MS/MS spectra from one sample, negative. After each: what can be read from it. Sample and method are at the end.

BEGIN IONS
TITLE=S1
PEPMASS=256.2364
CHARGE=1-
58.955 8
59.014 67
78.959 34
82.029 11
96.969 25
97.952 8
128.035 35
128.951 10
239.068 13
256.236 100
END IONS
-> The ion is C16H31O2-. What was isolated is the M+1 isotope of that ion. Retention time: 6.0 min. Energy setting: 35.

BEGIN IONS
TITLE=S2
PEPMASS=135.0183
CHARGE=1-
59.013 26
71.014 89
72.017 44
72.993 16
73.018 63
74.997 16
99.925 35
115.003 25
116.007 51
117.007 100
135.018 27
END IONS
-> Losses from the precursor: H2O to 117.007, C2H4O2 to 74.997. Retention time: 6.0 min. Energy setting: 35.

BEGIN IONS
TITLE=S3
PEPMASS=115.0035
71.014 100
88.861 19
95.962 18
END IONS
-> C4H3O4-; most likely C4H4O4 as [M-H]-. No structure assigned. (p = 0.84). Retention time: 6.0 min. Energy setting: 35.
Possible structures for C4H4O4 [M-H]- (probability): Fumaric acid, O=C(O)C=CC(=O)O (26%) | not listed (74%)
Peak assignments: m/z 71.014 C3H3O2- (loss of CO2)

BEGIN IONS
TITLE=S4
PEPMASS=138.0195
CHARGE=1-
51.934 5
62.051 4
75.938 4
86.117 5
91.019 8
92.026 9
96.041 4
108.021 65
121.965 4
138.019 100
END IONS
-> C6H4NO3-; most likely C6H5NO3 as [M-H]-. No structure assigned. Retention time: 6.0 min. Energy setting: 35.

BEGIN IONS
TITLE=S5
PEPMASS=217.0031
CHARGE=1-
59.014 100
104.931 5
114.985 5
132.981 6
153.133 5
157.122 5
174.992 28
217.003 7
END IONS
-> Losses from the precursor: C2H2O to 174.992. Ranked ion formulas (unconfirmed): C4H11O6P2- (57% of fragment height). Retention time: 6.0 min. Energy setting: 35.

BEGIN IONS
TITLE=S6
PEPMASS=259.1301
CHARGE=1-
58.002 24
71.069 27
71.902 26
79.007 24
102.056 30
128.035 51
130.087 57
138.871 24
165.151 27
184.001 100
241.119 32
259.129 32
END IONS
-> Tentative composition C11H19N2O5-. Much of the strong signal is not assigned to this ion. Retention time: 6.0 min. Energy setting: 35.

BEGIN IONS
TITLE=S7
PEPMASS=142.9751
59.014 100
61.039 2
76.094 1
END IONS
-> Tentative composition C2H4ClO5-. This ion alone may not settle the call. (p = 0.73) The spectrum may be mixed. Retention time: 6.0 min. Energy setting: 35.

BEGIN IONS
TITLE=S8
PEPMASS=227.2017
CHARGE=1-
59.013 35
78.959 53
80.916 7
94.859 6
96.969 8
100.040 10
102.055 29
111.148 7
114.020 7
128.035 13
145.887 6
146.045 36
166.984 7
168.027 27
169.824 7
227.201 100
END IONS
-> C14H27O2-; most likely C14H28O2 as [M-H]-. No structure assigned. Much of the strong signal is not assigned to this ion. Retention time: 6.0 min. Energy setting: 35.

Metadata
Organism: Vibrio cholerae
Acquired on: Thermo Fusion Orbitrap
Method: hilic neg
Material: bacterial cells
Strain: N16961 background
Study: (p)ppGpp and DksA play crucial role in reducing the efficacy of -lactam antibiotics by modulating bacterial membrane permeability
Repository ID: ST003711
